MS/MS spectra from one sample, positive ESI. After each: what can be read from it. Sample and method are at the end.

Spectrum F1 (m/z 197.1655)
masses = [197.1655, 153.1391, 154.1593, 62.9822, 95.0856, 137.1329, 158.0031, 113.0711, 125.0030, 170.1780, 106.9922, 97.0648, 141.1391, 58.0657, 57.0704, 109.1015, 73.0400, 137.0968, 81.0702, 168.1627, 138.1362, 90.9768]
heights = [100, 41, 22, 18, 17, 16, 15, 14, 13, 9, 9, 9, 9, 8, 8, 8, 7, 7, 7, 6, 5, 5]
label = ["C11H21N2O+ precursor", "C9H17N2+ (loss of C2H4O)", "C10H20N+ (loss of HNCO)", "", "C7H11+ (loss of C4H10N2O)", "C10H17+ (loss of CH4N2O)", "", "C5H9N2O+ (loss of C6H12)", "", "", "", "C6H9O+ (loss of C5H12N2)", "C8H17N2+ (loss of C3H4O)", "C3H8N+ (loss of C8H13NO)", "C4H9+ (loss of C7H12N2O)", "C8H13+ (loss of C3H8N2O)", "C2H5N2O+ (loss of C9H16)", "C9H13O+ (loss of C2H8N2)", "C6H9+ (loss of C5H12N2O)", "", "", ""]
Interpretation: Best ion formula, uncertain: C11H21N2O+. Elutes at 3.8 min.
Structure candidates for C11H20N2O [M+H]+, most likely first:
- CC(C)=CCCC(C)=CCNC(N)=O (in silico) (0.15)
- not listed (0.85)

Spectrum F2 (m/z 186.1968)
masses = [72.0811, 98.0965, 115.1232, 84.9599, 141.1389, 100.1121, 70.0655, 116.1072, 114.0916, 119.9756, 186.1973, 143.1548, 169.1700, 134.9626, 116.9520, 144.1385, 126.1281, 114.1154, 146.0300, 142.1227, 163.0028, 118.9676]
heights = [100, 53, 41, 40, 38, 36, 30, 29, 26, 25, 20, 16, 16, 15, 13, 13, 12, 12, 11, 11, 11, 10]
label = ["C4H10N+ (loss of C6H14N2)", "C6H12N+ (loss of C4H12N2)", "C6H15N2+ (loss of C4H9N)", "", "C8H17N2+ (loss of C2H7N)", "C6H14N+ (loss of C4H10N2)", "C4H8N+ (loss of C6H16N2)", "", "", "", "C10H24N3+ precursor", "C8H19N2+ (loss of C2H5N)", "C10H21N2+ (loss of NH3)", "", "", "", "C8H16N+ (loss of C2H8N2)", "", "", "", "", ""]
Interpretation: C10H24N3+; most likely C10H23N3 as [M+H]+. No structure assigned. Elutes at 4.1 min.

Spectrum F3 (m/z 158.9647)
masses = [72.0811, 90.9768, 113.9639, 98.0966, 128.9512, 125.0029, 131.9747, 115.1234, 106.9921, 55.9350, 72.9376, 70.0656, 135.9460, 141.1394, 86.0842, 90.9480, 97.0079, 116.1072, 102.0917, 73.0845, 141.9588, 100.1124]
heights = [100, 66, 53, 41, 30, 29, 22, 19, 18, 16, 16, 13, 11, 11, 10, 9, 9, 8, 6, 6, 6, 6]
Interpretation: Likely inorganic or metal-containing ion. A better scan would help confirm this. Elutes at 3.9 min.

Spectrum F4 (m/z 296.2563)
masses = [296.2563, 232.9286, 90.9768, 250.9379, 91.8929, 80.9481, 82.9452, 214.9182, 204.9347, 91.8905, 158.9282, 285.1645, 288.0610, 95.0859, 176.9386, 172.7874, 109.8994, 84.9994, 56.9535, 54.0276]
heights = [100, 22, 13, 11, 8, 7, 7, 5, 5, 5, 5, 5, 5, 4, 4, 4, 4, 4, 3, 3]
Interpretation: Likely inorganic or metal-containing ion. Elutes at 4.3 min.

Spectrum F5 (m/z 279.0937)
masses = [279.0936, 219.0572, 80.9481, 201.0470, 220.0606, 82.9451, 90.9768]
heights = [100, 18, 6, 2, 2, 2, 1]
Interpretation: Best ion formula, uncertain: C18H16OP+. Elutes at 4.2 min.

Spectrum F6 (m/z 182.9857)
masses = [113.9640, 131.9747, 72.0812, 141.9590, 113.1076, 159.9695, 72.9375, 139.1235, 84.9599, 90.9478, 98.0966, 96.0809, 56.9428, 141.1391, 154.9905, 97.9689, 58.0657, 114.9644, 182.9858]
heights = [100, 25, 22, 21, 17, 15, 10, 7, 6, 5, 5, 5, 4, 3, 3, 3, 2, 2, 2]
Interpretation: Likely inorganic or metal-containing ion. Elutes at 3.7 min.

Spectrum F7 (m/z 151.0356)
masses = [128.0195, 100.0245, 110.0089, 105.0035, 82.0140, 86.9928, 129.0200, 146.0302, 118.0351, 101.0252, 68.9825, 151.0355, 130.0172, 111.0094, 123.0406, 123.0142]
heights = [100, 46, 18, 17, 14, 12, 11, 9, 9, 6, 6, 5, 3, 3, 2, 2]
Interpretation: Probably not a sample metabolite as such: magnesium adduct ion, MgC5H7N2O2+. Elutes at 3.9 min.

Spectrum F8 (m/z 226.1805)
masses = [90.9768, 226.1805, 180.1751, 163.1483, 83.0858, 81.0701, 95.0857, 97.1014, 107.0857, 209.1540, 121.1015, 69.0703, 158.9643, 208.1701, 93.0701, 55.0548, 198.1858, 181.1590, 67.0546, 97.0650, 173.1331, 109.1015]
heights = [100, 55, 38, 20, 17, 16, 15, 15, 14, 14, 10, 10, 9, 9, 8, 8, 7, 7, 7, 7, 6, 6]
label = ["", "C13H24NO2+ precursor", "C12H22N+ (loss of CH2O2)", "C12H19+ (loss of CH5NO2)", "C6H11+ (loss of C7H13NO2)", "C6H9+ (loss of C7H15NO2)", "C7H11+ (loss of C6H13NO2)", "C7H13+ (loss of C6H11NO2)", "C8H11+ (loss of C5H13NO2)", "C13H21O2+ (loss of NH3)", "C9H13+ (loss of C4H11NO2)", "C5H9+ (loss of C8H15NO2)", "", "C13H22NO+ (loss of H2O)", "C7H9+ (loss of C6H15NO2)", "C4H7+ (loss of C9H17NO2)", "C12H24NO+ (loss of CO)", "C12H21O+ (loss of CH3NO)", "C5H7+ (loss of C8H17NO2)", "C6H9O+ (loss of C7H15NO)", "C13H17+ (loss of 2 H2O + NH3)", "C8H13+ (loss of C5H11NO2)"]
Interpretation: Best ion formula, uncertain: C13H24NO2+. Elutes at 3.8 min.

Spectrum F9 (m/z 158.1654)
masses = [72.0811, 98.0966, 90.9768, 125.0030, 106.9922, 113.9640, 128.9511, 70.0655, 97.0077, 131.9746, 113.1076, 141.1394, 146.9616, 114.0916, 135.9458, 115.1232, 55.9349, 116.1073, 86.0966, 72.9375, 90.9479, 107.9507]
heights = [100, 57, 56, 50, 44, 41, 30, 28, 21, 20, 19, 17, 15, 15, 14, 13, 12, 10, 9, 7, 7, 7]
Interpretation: C8H20N3+; most likely C8H19N3 as [M+H]+. No structure assigned. Some main peaks are unassigned, so the spectrum may be mixed. Elutes at 3.9 min.

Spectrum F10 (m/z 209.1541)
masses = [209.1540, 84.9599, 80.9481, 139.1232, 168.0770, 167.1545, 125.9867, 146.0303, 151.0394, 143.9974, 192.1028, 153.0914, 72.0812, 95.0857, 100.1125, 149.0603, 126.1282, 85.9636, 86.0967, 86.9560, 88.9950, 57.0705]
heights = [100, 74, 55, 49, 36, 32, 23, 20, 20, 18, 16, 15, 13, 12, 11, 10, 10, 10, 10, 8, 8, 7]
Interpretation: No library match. No confident formula. Mass differences fit C4H8 to 153.0914. Small ions: 167.1545 C10H19N2+, 153.0914 C9H13O2+, 139.1232 C8H15N2+, 100.1125 C6H14N+, 95.0857 C7H11+, 86.0967 C5H12N+, 72.0812 C4H10N+. Elutes at 3.7 min.

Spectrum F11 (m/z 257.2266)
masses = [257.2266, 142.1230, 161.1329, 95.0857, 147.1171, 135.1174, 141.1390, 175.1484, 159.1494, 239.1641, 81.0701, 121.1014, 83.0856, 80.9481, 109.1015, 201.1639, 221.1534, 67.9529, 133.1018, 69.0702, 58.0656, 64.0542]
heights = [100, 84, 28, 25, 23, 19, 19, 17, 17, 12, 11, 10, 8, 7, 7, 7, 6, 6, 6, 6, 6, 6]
label = ["C19H29+ precursor", "", "C12H17+ (loss of C7H12)", "C7H11+ (loss of C12H18)", "C11H15+ (loss of C8H14)", "C10H15+ (loss of C9H14)", "", "C13H19+ (loss of C6H10)", "", "", "C6H9+ (loss of C13H20)", "C9H13+ (loss of C10H16)", "C6H11+ (loss of C13H18)", "", "C8H13+ (loss of C11H16)", "C15H21+ (loss of C4H8)", "", "", "C10H13+ (loss of C9H16)", "C5H9+ (loss of C14H20)", "", ""]
Interpretation: Best ion formula, uncertain: C19H29+. Elutes at 3.9 min.
Structure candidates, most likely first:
- Androstenol, CC12C=CCC1C1CCC3CC(O)CCC3(C)C1CC2 as [M+H-H2O]+ (0.17)
- Androstane-3,17-diol, CC12CCC3C(CCC4CC(O)CCC43C)C1CCC2O as [M+H-2H2O]+ (0.06)
- CC12CCCC=C1CCC1C2CCC2(C)C(O)CCC12 as [M+H-H2O]+ (0.06)
- not listed (0.71)

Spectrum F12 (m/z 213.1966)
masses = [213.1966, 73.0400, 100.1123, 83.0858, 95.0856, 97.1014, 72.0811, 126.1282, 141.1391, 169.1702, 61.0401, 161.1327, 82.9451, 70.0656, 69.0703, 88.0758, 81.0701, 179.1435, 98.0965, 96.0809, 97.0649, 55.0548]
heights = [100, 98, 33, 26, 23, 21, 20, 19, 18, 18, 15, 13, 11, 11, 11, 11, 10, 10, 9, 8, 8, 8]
label = ["C12H25N2O+ precursor", "C2H5N2O+ (loss of C10H20)", "C6H14N+ (loss of C6H11NO)", "C6H11+ (loss of C6H14N2O)", "C7H11+ (loss of C5H14N2O)", "C7H13+ (loss of C5H12N2O)", "C4H10N+ (loss of C8H15NO)", "C8H16N+ (loss of C4H9NO)", "C8H17N2+ (loss of C4H8O)", "C10H21N2+ (loss of C2H4O)", "", "", "", "C4H8N+ (loss of C8H17NO)", "C5H9+ (loss of C7H16N2O)", "C4H10NO+ (loss of C8H15N)", "C6H9+ (loss of C6H16N2O)", "", "C6H12N+ (loss of C6H13NO)", "C6H10N+ (loss of C6H15NO)", "C6H9O+ (loss of C6H16N2)", "C4H7+ (loss of C8H18N2O)"]
Interpretation: C12H25N2O+; most likely C12H24N2O as [M+H]+. No structure assigned. Elutes at 3.7 min.

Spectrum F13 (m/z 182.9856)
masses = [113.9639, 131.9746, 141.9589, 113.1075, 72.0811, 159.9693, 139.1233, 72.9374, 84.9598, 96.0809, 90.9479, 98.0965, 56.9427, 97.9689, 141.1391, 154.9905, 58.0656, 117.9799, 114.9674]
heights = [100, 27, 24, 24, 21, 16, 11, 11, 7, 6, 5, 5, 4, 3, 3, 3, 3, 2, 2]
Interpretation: Likely inorganic or metal-containing ion. Elutes at 4.0 min.

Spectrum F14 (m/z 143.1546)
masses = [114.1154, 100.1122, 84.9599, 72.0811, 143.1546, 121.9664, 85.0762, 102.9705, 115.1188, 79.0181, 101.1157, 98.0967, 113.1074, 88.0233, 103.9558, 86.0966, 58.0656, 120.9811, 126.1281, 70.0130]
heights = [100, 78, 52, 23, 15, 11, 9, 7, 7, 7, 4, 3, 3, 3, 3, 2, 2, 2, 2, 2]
label = ["", "C6H14N+ (loss of C2H5N)", "", "C4H10N+ (loss of C4H9N)", "C8H19N2+ precursor", "", "C4H9N2+ (loss of C4H10)", "", "", "", "", "", "", "", "", "", "", "", "", ""]
Interpretation: C8H19N2+; most likely C8H18N2 as [M+H]+. No structure assigned. Elutes at 4.0 min.

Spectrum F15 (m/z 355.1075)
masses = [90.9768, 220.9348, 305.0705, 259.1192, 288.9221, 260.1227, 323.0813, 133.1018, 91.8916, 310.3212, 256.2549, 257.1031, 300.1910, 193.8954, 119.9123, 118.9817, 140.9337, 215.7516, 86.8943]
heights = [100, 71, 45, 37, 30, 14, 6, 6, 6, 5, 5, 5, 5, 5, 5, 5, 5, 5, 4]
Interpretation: The ion is C14H19N4O5S+. A better scan would help confirm this. Some main peaks are unassigned, so the spectrum may be mixed. Elutes at 3.8 min.

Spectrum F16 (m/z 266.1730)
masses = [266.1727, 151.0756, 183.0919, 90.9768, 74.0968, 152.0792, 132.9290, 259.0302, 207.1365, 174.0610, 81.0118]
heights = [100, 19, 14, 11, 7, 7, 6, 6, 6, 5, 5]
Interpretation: The ion is C13H25NNaO3+. This ion alone may not settle the call. Elutes at 3.8 min.

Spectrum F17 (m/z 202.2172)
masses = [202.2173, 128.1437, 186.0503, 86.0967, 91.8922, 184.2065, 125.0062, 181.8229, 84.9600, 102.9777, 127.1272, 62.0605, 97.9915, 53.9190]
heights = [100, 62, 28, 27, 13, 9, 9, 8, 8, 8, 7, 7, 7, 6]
label = ["C12H28NO+ precursor", "C8H18N+ (loss of C4H10O)", "", "C5H12N+ (loss of C7H16O)", "", "C12H26N+ (loss of H2O)", "", "", "", "", "", "C2H8NO+ (loss of C10H20)", "", ""]
Interpretation: Best ion formula, uncertain: C12H28NO+. Elutes at 3.8 min.
Structure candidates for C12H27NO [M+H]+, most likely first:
- 2-methyl-4-[2-methylpropyl(propan-2-yl)amino]butan-2-ol, CC(C)CN(CCC(C)(C)O)C(C)C (0.10)
- not listed (0.90)

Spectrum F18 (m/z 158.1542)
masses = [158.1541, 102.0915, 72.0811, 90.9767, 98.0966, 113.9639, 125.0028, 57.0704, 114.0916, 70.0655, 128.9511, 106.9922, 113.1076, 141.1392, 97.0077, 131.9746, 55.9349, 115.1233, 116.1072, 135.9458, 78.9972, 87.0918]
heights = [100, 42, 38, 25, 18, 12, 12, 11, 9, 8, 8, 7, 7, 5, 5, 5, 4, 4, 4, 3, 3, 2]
label = ["C9H20NO+ precursor", "C5H12NO+ (loss of C4H8)", "C4H10N+ (loss of C5H10O)", "", "C6H12N+ (loss of C3H8O)", "", "", "C4H9+ (loss of C5H11NO)", "C6H12NO+ (loss of C3H8)", "C4H8N+ (loss of C5H12O)", "", "", "", "", "", "", "", "", "C6H14NO+ (loss of C3H6)", "", "", ""]
Interpretation: C9H20NO+; most likely C9H19NO as [M+H]+. No structure assigned. Elutes at 4.1 min.
Structure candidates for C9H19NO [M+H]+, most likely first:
- N-(2-methylpropyl)pentanamide, CCCCC(=O)NCC(C)C (0.11)
- 3-methyl-N-(2-methylpropyl)butanamide, CC(C)CNC(=O)CC(C)C (0.08)
- N,N-dibutylformamide, CCCCN(C=O)CCCC (0.04)
- not listed (0.77)

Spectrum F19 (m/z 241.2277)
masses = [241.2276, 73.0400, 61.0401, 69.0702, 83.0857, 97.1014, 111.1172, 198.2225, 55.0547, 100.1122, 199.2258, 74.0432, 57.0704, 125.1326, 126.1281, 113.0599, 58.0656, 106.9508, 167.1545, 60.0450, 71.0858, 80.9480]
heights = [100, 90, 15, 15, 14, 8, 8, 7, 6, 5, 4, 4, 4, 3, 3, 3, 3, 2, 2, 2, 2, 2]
label = ["C14H29N2O+ precursor", "C2H5N2O+ (loss of C12H24)", "", "C5H9+ (loss of C9H20N2O)", "C6H11+ (loss of C8H18N2O)", "C7H13+ (loss of C7H16N2O)", "C8H15+ (loss of C6H14N2O)", "C13H28N+ (loss of HNCO)", "C4H7+ (loss of C10H22N2O)", "C6H14N+ (loss of C8H15NO)", "", "", "", "", "", "", "", "", "", "", "", ""]
Interpretation: C14H29N2O+; most likely C14H28N2O as [M+H]+. No structure assigned. Elutes at 4.2 min.
Structure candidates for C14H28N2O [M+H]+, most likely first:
- 4-undecylimidazolidin-2-one, CCCCCCCCCCCC1CNC(=O)N1 (0.08)
- 5,5-dipentyl-1,3-diazinan-2-one, CCCCCC1(CCCCC)CNC(=O)NC1 (0.07)
- 4,5,6-tri(propan-2-yl)-1,3-diazepan-2-one, CC(C)C1CNC(=O)NC(C(C)C)C1C(C)C (0.04)
- CCCCCC1(CCCCC)CCNC(=O)N1 (in silico) (0.03)
- not listed (0.78)

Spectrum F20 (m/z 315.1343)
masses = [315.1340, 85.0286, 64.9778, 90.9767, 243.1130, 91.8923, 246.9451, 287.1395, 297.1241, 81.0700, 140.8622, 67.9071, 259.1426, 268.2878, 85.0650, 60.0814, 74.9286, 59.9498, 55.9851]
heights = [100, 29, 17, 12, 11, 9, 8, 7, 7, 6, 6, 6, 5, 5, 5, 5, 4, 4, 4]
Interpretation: Best ion formula, uncertain: C17H19N2O4+. Elutes at 3.9 min.

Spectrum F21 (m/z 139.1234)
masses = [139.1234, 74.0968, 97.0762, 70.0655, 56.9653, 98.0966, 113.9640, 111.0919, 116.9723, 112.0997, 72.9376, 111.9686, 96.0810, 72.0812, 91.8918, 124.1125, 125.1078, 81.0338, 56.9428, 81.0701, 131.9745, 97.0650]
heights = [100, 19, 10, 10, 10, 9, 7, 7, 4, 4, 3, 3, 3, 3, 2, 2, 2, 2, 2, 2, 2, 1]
label = ["C8H15N2+ precursor", "C4H12N+ (loss of C4H3N)", "C5H9N2+ (loss of C3H6)", "C4H8N+ (loss of C4H7N)", "", "C6H12N+ (loss of C2H3N)", "", "C6H11N2+ (loss of C2H4)", "", "", "", "", "C6H10N+ (loss of C2H5N)", "C4H10N+ (loss of C4H5N)", "", "", "C7H13N2+ (loss of CH2)", "", "", "C6H9+ (loss of C2H6N2)", "", ""]
Interpretation: Best ion formula, uncertain: C8H15N2+. A better scan would help confirm this. Elutes at 4.3 min.

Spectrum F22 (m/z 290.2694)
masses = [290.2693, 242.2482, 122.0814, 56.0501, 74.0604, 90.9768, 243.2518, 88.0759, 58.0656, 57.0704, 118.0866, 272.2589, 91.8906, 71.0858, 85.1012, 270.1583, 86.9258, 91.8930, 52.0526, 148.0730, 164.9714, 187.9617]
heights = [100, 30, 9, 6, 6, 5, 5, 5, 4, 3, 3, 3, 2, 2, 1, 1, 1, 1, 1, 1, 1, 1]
label = ["C16H36NO3+ precursor", "C15H32NO+ (loss of CH4O2)", "C4H12NO3+ (loss of C12H24)", "C3H6N+", "C3H8NO+", "", "", "C4H10NO+", "C3H8N+", "C4H9+", "C5H12NO2+ (loss of C11H24O)", "C16H34NO2+ (loss of H2O)", "", "C5H11+", "C6H13+", "", "", "", "", "", "", ""]
Interpretation: C16H36NO3+; most likely C16H35NO3 as [M+H]+. No structure assigned. Likely class: Organonitrogen compounds. Elutes at 4.3 min.
Structure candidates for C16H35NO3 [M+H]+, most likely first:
- N,N-bis(2-hydroxyethyl)dodecan-1-amine oxide, CCCCCCCCCCCC[N+]([O-])(CCO)CCO (0.49)
- not listed (0.51)

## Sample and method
Organism or sample type: Homo sapiens
Mass spectrometer: Q Exactive
Sample metadata: material: serum
Title: U19 T1000 Serum Untargeted Metabolomics
